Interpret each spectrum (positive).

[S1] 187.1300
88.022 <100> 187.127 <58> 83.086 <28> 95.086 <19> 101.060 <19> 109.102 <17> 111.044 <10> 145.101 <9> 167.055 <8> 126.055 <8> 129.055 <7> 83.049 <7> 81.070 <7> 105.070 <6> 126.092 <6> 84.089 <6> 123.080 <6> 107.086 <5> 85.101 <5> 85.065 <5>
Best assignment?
No confident formula. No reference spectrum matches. Observed at 0.1 min.

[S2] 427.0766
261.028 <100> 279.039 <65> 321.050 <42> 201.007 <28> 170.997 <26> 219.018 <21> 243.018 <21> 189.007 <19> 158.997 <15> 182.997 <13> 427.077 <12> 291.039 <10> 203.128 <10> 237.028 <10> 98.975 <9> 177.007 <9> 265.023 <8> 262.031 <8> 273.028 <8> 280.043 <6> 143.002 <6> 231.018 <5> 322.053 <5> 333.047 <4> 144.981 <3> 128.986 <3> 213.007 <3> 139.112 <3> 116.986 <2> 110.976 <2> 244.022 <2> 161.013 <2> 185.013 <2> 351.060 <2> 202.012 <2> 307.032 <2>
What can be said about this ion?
Candidate ion formulas, none certain: C11H25O13P2+ 0.11. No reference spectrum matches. Observed at 0.3 min.

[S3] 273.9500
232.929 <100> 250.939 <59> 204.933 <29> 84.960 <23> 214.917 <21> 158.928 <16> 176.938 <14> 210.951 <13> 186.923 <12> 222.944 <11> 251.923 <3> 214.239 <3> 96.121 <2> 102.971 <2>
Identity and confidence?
Reads as inorganic or metal-containing ion. Observed at 0.8 min.

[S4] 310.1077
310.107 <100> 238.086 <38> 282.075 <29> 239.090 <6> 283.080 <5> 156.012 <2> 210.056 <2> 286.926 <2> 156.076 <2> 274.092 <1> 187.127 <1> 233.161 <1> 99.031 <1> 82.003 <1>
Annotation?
C18H16NO4+; most likely C18H15NO4 as [M+H]+. No structure assigned. Observed at 1.1 min.
Chance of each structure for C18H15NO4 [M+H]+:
ethyl 4-(1,3-dioxo-4H-isoquinolin-2-yl)benzoate, CCOC(=O)c1ccc(N2C(=O)Cc3ccccc3C2=O)cc1 (0.12)
not listed (0.88)
Assigned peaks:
m/z 210.056 C13H8NO2+ loss of C5H8O2
m/z 238.086 C15H12NO2+ loss of C3H4O2
m/z 282.075 C16H12NO4+ loss of C2H4
m/z 310.107 C18H16NO4+ precursor

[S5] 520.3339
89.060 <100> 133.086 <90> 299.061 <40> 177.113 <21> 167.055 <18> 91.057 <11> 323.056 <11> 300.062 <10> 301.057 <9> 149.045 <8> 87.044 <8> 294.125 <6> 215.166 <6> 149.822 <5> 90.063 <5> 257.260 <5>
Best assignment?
Tentatively undecaethylene glycol, OCCOCCOCCOCCOCCOCCOCCOCCOCCOCCOCCO (C22H46O12, [M+NH4]+). Likely class: Organooxygen compounds. Observed at 1.2 min.
Chance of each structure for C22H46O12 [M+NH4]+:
undecaethylene glycol, OCCOCCOCCOCCOCCOCCOCCOCCOCCOCCOCCO (0.66)
not listed (0.34)
Assigned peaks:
m/z 87.044 C4H7O2+
m/z 89.060 C4H9O2+
m/z 133.086 C6H13O3+
m/z 149.045 C5H9O5+
m/z 167.055 C5H11O6+
m/z 177.113 C8H17O4+

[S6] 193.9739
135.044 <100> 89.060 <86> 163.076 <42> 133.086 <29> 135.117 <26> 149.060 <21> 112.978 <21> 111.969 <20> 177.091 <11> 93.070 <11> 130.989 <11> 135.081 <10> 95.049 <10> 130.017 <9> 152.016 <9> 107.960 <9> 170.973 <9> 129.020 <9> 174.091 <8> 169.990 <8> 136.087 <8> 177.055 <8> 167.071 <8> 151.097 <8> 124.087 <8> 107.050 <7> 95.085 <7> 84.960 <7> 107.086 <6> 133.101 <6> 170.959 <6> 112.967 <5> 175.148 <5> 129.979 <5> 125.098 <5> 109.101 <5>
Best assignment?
No confident formula. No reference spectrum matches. Observed at 1.4 min.

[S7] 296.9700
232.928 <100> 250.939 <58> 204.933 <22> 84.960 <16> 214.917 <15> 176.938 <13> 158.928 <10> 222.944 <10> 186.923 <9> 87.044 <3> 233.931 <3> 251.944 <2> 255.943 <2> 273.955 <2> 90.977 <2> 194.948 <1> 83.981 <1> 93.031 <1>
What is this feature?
Reads as inorganic or metal-containing ion. Observed at 1.4 min.

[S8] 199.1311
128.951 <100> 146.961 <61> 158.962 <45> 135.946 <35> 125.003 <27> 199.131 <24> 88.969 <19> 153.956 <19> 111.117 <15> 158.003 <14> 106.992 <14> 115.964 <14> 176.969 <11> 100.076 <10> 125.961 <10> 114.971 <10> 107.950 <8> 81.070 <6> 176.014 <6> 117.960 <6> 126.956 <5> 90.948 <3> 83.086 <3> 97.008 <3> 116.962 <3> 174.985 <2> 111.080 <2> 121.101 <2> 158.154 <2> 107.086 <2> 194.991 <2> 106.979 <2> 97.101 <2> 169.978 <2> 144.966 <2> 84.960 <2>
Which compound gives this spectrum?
No confident formula. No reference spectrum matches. Observed at 1.4 min.

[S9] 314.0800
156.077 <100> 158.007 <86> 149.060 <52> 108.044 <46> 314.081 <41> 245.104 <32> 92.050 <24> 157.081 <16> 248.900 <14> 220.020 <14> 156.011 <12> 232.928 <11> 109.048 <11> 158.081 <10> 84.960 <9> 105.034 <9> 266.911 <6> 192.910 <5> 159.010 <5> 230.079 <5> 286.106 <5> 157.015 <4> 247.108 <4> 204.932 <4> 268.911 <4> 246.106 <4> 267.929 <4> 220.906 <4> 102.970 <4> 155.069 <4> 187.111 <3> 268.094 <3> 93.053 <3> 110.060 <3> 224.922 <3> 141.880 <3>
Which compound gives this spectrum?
Candidate ion formulas, none certain: C12H16N3O5S+ 0.09. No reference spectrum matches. Observed at 1.5 min.

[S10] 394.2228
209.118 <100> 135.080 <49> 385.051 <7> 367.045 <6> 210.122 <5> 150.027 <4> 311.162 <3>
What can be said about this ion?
[M+NH4]+ of C21H28O6, probably Bisphenol A bis(2,3-dihydroxypropyl) ether, CC(C)(c1ccc(OCC(O)CO)cc1)c1ccc(OCC(O)CO)cc1. Likely class: Benzene and substituted derivatives. Observed at 1.5 min.
Chance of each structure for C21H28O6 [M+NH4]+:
Bisphenol A bis(2,3-dihydroxypropyl) ether, CC(C)(c1ccc(OCC(O)CO)cc1)c1ccc(OCC(O)CO)cc1 (0.90)
not listed (0.10)
Assigned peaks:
m/z 135.080 C9H11O+
m/z 209.118 C12H17O3+ (piece *C(C)(C)c1ccc(OCC(O)CO)cc1)

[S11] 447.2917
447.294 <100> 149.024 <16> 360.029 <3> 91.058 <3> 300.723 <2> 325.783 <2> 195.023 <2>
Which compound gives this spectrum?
Composition C21H44NaO8+; not identified further. Another ion of the same compound would help confirm this. Observed at 1.6 min.

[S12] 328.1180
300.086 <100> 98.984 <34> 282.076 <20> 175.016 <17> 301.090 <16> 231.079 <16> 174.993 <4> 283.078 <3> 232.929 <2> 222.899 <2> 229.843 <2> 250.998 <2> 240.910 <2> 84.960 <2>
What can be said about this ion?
Neutral losses: C2H4 to 300.086, C2H6O to 282.076. No confident formula. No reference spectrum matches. Observed at 1.7 min.

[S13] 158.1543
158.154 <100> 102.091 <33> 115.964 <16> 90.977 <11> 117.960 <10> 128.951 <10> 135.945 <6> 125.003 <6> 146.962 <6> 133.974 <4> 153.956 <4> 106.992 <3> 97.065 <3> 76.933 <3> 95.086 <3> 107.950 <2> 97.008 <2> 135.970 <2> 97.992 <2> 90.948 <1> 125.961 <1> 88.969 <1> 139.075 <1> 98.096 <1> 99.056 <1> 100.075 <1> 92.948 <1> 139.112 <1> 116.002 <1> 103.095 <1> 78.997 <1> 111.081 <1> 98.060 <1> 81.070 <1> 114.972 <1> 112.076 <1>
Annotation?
C9H20NO+; most likely C9H19NO as [M+H]+. No structure assigned. Observed at 1.8 min.

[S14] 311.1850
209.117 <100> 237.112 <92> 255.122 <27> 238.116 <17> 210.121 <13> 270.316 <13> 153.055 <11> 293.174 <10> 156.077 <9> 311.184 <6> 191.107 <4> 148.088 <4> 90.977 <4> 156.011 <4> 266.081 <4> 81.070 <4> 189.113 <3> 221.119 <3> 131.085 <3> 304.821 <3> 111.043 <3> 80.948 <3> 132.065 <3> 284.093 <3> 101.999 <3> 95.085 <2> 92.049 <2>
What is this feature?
C17H27O5+; most likely C17H26O5 as [M+H]+. No structure assigned. Observed at 1.9 min.
Assigned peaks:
m/z 153.055 C8H9O3+ loss of C9H18O2
m/z 191.107 C12H15O2+ loss of C5H12O3
m/z 209.117 C12H17O3+ loss of C5H10O2
m/z 237.112 C13H17O4+ loss of C4H10O
m/z 255.122 C13H19O5+ loss of C4H8
m/z 293.174 C17H25O4+ loss of H2O
m/z 311.184 C17H27O5+ precursor

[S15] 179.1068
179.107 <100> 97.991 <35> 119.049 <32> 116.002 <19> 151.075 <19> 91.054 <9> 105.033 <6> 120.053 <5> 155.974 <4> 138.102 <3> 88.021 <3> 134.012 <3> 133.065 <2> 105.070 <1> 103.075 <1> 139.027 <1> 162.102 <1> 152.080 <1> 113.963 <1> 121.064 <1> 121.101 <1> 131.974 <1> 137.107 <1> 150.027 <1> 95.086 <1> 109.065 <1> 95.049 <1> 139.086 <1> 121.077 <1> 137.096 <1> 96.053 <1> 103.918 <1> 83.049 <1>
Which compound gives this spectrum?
C11H15O2+; most likely C11H14O2 as [M+H]+. No structure assigned. Observed at 1.9 min.
Assigned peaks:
m/z 91.054 C7H7+ loss of C4H8O2
m/z 105.033 C7H5O+ loss of C4H10O
m/z 119.049 C8H7O+ loss of C3H8O
m/z 133.065 C9H9O+ loss of C2H6O
m/z 151.075 C9H11O2+ loss of C2H4
m/z 179.107 C11H15O2+ precursor

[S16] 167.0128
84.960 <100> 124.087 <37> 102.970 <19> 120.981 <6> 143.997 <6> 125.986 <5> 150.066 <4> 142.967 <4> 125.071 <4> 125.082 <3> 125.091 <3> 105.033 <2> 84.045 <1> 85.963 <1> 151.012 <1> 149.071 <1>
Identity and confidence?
Probably not a sample metabolite as such: calcium adduct ion, CaC5H7N2O2+. Observed at 2.0 min.

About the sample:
MS platform: Q Exactive
Run type: blank
Data set: ONR RatStudy
Keywords: Sleep Deprivation
